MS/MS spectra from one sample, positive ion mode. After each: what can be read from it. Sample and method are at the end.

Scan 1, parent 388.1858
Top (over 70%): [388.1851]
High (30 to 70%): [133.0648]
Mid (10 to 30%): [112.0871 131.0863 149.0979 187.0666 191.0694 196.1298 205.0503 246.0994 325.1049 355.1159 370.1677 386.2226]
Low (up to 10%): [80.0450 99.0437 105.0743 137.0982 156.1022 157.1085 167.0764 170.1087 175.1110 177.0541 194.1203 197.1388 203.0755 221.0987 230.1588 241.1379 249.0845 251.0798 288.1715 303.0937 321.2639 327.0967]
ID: By mass alone: 157.1085 C6H13N4O+, 131.0863 C10H11+. Retention time: 164 s.

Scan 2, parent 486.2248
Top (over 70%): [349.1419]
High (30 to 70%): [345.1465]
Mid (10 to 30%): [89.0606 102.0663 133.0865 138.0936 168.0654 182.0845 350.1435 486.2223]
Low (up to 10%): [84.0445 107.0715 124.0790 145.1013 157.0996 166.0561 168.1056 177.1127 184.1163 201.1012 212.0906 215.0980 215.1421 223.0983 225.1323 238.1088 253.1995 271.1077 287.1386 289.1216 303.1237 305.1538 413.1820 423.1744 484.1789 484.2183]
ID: By mass alone: 145.1013 C11H13+, 102.0663 C3H8N3O+, 89.0606 C4H9O2+. Retention time: 158 s.

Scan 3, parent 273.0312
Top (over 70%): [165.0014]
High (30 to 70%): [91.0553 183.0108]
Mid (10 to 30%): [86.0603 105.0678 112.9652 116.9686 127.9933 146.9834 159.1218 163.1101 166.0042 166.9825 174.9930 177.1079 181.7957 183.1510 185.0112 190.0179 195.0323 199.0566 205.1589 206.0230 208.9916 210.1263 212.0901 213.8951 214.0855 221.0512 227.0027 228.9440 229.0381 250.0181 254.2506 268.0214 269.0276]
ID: By mass alone: 91.0553 C7H7+. Retention time: 102 s.

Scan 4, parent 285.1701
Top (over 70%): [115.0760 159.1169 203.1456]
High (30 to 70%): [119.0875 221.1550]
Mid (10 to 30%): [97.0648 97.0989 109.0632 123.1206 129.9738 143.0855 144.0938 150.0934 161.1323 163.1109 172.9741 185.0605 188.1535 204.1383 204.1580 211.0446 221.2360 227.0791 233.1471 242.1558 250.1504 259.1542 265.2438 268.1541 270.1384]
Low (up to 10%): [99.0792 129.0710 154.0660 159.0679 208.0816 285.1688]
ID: C15H25O5+; most likely C15H24O5 as [M+H]+. No structure assigned. Retention time: 132 s.

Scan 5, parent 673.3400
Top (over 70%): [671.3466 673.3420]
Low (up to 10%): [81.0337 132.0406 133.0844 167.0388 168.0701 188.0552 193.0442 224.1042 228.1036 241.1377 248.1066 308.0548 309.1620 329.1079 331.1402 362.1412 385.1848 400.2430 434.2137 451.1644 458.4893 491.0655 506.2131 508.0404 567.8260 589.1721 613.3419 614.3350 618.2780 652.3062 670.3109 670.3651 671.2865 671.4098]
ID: Ion formula C28H58KO15+; adduct and structure open. Another ion of the same compound would help confirm this. Retention time: 138 s.

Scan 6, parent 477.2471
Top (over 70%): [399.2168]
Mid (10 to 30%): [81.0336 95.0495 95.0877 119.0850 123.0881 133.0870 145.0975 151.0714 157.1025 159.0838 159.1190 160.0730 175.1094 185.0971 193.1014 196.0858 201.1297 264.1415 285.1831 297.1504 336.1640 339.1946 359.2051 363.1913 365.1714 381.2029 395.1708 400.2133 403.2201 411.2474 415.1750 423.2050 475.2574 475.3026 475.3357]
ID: Tentative composition C24H38NaO8+. Retention time: 170 s.
Peaks:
- 359.2051 C16H32NaO7+
- 285.1831 C17H26NaO2+
- 196.0858 C12H13NaO+•
- 193.1014 C15H13+
- 185.0971 C13H13O+
- 175.1094 C10H16NaO+
- 157.1025 C12H13+
- 133.0870 C6H13O3+
- 119.0850 C9H11+
- 95.0495 C6H7O+
- 81.0336 C5H5O+

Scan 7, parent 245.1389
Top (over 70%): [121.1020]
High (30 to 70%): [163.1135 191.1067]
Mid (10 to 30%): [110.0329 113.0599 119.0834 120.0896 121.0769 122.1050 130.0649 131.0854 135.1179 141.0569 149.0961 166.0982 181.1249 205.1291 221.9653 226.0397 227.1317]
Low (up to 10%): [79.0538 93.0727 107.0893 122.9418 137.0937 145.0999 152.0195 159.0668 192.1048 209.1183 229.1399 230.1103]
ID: Tentative composition C12H21O5+. Another ion of the same compound would help confirm this. Retention time: 80 s.

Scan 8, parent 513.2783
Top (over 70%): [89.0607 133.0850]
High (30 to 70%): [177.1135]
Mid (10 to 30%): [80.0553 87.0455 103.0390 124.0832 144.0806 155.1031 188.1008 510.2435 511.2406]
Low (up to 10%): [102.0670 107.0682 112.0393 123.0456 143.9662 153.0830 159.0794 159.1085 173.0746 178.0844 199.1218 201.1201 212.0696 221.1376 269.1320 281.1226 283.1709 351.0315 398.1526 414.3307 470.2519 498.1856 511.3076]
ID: By mass alone: 144.0806 C10H10N+, 112.0393 C5H6NO2+, 103.0390 C4H7O3+, 89.0607 C4H9O2+. Retention time: 153 s.

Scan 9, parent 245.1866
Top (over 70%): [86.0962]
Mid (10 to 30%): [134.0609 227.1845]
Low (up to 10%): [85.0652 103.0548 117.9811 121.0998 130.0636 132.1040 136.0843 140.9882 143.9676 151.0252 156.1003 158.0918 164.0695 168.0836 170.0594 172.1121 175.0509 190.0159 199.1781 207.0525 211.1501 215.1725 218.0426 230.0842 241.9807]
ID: [M+H]+ of C12H24N2O3; a weak lead is H-Leu-Ile-OH, CCC(C)C(NC(=O)C(N)CC(C)C)C(=O)O or something close to it. Class: Carboxylic acids and derivatives. Retention time: 40 s.
Peaks:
- 134.0609 C8H8NO+
- 103.0548 C8H7+
- 86.0962 C5H12N+
- 85.0652 C5H9O+
Ranked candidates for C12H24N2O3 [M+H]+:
- 0.26 Leucylleucine, CC(C)CC(N)C(=O)NC(CC(C)C)C(=O)O
- 0.13 H-Leu-Ile-OH, CCC(C)C(NC(=O)C(N)CC(C)C)C(=O)O
- 0.04 H-Ile-Leu-OH, CCC(C)C(N)C(=O)NC(CC(C)C)C(=O)O
- 0.04 Isoleucylisoleucine, CCC(C)C(N)C(=O)NC(C(=O)O)C(C)CC
- 0.53 none of these

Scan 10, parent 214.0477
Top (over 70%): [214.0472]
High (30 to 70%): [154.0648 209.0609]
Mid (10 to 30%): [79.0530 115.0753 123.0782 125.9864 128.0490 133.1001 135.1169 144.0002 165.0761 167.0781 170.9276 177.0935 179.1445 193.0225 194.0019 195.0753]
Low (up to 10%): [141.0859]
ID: Tentative composition C10H9NNaO3+. Another ion of the same compound would help confirm this. Some main peaks are unassigned, so the spectrum may be mixed. Retention time: 59 s.

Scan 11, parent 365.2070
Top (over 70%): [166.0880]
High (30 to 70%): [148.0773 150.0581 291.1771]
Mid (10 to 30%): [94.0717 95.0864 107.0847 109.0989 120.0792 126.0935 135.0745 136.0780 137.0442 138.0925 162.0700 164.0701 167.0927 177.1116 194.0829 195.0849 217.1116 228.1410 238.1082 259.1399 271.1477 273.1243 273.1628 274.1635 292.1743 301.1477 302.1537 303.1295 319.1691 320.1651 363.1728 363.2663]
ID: By mass alone: 138.0925 C8H12NO+, 95.0864 C7H11+. Retention time: 163 s.

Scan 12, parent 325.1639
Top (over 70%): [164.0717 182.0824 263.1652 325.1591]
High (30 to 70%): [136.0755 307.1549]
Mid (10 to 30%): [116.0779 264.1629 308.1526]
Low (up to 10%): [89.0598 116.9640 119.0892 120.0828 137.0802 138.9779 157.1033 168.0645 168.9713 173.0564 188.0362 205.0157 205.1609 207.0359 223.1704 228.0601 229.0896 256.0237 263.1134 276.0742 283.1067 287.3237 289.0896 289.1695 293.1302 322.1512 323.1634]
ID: Mass differences fit H2O to 307.1549. By mass alone: 89.0598 C4H9O2+. Ranked ion formulas (unconfirmed): C11H26N4O5P+ (score 0.09, explains 60%). Retention time: 132 s.

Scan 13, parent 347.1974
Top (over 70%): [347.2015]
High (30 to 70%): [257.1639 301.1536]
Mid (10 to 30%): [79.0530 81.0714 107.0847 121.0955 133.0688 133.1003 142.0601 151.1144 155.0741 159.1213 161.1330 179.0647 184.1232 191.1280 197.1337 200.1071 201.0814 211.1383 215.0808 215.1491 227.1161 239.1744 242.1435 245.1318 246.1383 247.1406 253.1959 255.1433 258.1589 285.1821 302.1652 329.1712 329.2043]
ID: By mass alone: 161.1330 C12H17+. Retention time: 169 s.

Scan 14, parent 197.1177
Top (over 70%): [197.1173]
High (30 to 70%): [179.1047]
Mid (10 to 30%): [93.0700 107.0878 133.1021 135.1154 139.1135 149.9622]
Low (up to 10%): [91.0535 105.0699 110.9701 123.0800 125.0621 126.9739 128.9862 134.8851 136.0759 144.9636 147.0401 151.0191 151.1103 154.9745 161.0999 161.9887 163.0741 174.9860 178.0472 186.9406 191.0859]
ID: Ion formula C11H17O3+; adduct and structure open. Retention time: 95 s.

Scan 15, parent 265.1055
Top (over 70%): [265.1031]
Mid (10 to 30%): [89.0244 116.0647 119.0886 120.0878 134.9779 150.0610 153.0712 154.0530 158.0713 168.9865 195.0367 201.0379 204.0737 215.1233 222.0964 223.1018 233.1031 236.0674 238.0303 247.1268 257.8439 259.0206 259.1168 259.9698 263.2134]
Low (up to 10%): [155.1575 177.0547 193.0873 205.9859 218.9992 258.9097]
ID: By mass alone: 158.0713 C9H8N3+, 153.0712 C12H9+, 89.0244 C3H5O3+. Retention time: 67 s.

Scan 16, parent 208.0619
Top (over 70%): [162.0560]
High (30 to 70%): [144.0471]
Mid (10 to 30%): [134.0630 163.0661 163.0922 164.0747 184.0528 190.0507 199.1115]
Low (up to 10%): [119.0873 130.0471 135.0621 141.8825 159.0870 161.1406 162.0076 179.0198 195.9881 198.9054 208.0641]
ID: Tentative composition C10H10NO4+. Retention time: 41 s.
Peaks:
- 190.0507 C10H8NO3+ (H2O lost)
- 162.0560 C9H8NO2+ (CH2O2 lost)

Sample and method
Organism: Homo sapiens
Instrument: maXis
Method: RP C18 LC-MS/MS positive, maXis qTOF
Extract: 90% ethanol
Material: feces (swab extract)
Title: AMG 500 antibiotics 09222016
Tags: Fecal, American Gut, antibiotic
